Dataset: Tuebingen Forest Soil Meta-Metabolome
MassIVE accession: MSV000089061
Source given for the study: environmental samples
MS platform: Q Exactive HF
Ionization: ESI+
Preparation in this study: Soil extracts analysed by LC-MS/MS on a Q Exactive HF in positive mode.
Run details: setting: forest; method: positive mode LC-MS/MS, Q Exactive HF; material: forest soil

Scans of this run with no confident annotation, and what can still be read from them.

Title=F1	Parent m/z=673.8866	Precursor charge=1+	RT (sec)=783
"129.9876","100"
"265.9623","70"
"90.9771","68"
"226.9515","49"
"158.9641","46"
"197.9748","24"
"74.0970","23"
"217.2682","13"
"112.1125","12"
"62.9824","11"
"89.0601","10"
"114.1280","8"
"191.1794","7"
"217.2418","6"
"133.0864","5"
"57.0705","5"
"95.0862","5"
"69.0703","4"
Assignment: Reads as inorganic or metal-containing ion. Confidence 0.80.

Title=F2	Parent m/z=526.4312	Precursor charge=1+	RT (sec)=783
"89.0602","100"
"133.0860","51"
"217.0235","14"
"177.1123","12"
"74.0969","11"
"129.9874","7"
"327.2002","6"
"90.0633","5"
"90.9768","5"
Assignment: Tentative composition C27H60NO8+. Confidence 0.62.
Ranked candidates for C27H56O8 [M+NH4]+: 0.24 CCCCCCCCCCCCCOCCOCCOCCOCCOCCOCCOCCO; 0.03 CC(C)CCCCCCCCCCOCCOCCOCCOCCOCCOCCOCCO; 0.03 CCCCCCCCCCCC(C)OCCOCCOCCOCCOCCOCCOCCO (in silico); 0.70 other

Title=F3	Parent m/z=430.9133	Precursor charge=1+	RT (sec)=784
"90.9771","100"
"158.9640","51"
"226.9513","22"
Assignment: Reads as salt cluster ion (C6H6O12Na7+). Confidence 0.84.

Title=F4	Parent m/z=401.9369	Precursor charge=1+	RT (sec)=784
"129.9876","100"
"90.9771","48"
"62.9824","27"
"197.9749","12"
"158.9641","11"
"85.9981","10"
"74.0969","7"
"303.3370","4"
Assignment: Reads as inorganic or metal-containing ion. Confidence 0.80.

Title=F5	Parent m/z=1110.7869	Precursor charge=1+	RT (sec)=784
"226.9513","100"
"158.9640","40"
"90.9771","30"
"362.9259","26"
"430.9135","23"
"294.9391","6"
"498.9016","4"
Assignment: Reads as salt cluster ion (C16H12O28F6Na15+). Confidence 0.89.

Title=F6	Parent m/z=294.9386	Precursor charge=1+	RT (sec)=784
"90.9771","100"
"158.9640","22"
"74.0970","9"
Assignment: Reads as inorganic or metal-containing ion. Confidence 0.80.

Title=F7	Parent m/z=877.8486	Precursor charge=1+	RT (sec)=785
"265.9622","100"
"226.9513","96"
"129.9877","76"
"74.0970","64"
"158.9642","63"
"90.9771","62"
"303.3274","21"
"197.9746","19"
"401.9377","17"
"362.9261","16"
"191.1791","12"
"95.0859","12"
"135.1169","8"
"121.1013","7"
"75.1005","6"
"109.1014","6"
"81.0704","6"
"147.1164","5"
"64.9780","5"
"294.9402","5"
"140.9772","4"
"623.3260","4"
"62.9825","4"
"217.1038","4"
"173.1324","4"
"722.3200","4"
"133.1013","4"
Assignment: Low-mass fragments fit 135.1169 C10H15+, 109.1014 C8H13+, 95.0859 C7H11+, 81.0704 C6H9+.

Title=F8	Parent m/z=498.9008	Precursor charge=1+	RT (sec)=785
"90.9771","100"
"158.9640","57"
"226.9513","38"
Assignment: Reads as salt cluster ion (C7H3O10F6Na6+). Confidence 0.96.

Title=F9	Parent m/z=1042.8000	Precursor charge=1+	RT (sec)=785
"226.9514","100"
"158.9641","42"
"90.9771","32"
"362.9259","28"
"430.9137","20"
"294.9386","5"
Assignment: Reads as salt cluster ion (C15H11O26F6Na14+). Confidence 0.90.

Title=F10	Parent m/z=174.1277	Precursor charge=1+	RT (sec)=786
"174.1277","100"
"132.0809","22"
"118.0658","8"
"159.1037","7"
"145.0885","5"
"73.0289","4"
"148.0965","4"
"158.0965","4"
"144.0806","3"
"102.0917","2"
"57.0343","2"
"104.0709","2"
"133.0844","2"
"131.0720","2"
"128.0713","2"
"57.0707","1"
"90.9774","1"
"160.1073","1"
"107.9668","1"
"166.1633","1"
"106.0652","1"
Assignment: [M+H]+ of C12H15N, probably 2,2,4-Trimethyl-1,2-dihydroquinoline, CC1=CC(C)(C)Nc2ccccc21. Confidence 0.83.
Ranked candidates for C12H15N [M+H]+: 0.83 2,2,4-Trimethyl-1,2-dihydroquinoline, CC1=CC(C)(C)Nc2ccccc21; 0.17 other
Fragment ions: 174.1277: C12H16N+ (precursor); 159.1037: C11H13N+•; 158.0965: C11H12N+; 145.0885: C10H11N+•; 144.0806: C10H10N+; 132.0809: C9H10N+; 118.0658: C8H8N+; 106.0652: C7H8N+; 57.0707: C4H9+

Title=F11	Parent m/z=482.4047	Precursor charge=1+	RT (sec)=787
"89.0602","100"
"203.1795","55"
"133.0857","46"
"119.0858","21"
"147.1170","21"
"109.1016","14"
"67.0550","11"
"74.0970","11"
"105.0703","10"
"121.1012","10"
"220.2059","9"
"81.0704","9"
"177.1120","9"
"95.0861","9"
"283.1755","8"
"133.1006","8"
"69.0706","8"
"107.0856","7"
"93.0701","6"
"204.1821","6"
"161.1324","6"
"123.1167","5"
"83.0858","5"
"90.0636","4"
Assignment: Ion C25H56NO7+, likely [M+NH4]+ of C25H52O7; structure open. A better scan would help confirm this. Confidence 0.87.
Ranked candidates for C25H52O7 [M+NH4]+: 0.17 CCCCCCCCCCCCCOCCOCCOCCOCCOCCOCCO; 0.10 CCCCCCCCCCCC(C)OCCOCCOCCOCCOCCOCCO (in silico); 0.03 CC(C)CCCCCCCCCCOCCOCCOCCOCCOCCOCCO; 0.70 other
Fragment ions: 283.1755: C12H27O7+; 220.2059: C15H26N+; 203.1795: C15H23+; 161.1324: C12H17+; 147.1170: C11H15+; 123.1167: C9H15+; 119.0858: C9H11+; 109.1016: C8H13+; 107.0856: C8H11+; 105.0703: C8H9+; 95.0861: C7H11+; 93.0701: C7H9+; 83.0858: C6H11+; 81.0704: C6H9+; 69.0706: C5H9+; 67.0550: C5H7+

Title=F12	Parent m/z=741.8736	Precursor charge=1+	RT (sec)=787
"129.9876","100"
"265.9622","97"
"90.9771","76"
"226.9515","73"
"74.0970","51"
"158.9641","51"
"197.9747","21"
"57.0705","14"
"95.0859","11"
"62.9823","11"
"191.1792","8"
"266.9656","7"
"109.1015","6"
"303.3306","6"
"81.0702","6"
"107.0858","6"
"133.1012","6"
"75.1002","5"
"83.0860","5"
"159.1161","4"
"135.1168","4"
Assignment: Low-mass fragments fit 109.1015 C8H13+, 107.0858 C8H11+, 95.0859 C7H11+, 81.0702 C6H9+, 74.0970 C4H12N+.

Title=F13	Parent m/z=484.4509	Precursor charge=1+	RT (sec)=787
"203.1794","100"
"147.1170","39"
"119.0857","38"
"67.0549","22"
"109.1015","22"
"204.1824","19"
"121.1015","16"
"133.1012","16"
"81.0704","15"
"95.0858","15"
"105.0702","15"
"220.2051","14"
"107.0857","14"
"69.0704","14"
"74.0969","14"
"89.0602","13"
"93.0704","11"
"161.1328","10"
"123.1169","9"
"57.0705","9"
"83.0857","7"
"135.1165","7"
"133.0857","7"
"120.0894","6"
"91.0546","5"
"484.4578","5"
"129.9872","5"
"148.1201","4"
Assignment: Tentative composition C33H58NO+. The call may need more than this one scan. Confidence 0.69.
Fragment ions: 203.1794: C15H23+; 161.1328: C12H17+; 147.1170: C11H15+; 135.1165: C10H15+; 123.1169: C9H15+; 119.0857: C9H11+; 109.1015: C8H13+; 107.0857: C8H11+; 105.0702: C8H9+; 95.0858: C7H11+; 93.0704: C7H9+; 91.0546: C7H7+; 83.0857: C6H11+; 81.0704: C6H9+; 74.0969: C4H12N+; 69.0704: C5H9+; 67.0549: C5H7+; 57.0705: C4H9+

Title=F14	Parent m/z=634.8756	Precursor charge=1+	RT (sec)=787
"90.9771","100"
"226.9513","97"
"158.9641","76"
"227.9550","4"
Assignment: Reads as inorganic or metal-containing ion. Confidence 0.80.

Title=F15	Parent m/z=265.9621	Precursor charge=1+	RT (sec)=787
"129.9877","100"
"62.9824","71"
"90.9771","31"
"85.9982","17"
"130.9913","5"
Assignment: Reads as inorganic or metal-containing ion. Confidence 0.80.

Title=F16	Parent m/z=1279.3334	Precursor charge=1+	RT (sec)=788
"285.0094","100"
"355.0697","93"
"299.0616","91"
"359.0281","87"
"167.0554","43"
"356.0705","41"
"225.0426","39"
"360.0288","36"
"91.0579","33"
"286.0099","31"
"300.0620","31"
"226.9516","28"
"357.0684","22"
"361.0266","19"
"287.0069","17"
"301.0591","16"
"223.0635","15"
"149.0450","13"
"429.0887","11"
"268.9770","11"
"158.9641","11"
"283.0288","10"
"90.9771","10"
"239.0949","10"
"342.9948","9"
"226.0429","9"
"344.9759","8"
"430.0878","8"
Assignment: Reads as siloxane background ion. Confidence 0.95.

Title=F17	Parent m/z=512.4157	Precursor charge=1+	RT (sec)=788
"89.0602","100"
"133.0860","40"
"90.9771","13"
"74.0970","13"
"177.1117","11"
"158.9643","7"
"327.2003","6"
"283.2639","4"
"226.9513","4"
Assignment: [M+NH4]+ of C26H54O8; a weak lead is Dodecylheptaglycol, CCCCCCCCCCCCOCCOCCOCCOCCOCCOCCOCCO or something close to it. Confidence 0.59.
Ranked candidates for C26H54O8 [M+NH4]+: 0.59 Dodecylheptaglycol, CCCCCCCCCCCCOCCOCCOCCOCCOCCOCCOCCO; 0.41 other
Fragment ions: 177.1117: C8H17O4+; 89.0602: C4H9O2+

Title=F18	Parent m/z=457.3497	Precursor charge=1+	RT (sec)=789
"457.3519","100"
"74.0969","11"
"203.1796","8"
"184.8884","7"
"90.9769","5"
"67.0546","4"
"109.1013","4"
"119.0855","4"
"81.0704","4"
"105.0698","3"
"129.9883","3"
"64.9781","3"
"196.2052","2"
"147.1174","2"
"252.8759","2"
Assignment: Low-mass fragments fit 147.1174 C11H15+, 119.0855 C9H11+, 109.1013 C8H13+, 105.0698 C8H9+, 81.0704 C6H9+, 74.0969 C4H12N+, 67.0546 C5H7+.

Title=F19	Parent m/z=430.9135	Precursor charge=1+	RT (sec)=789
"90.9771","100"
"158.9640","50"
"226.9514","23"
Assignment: Reads as salt cluster ion (C6H6O12Na7+). Confidence 0.84.
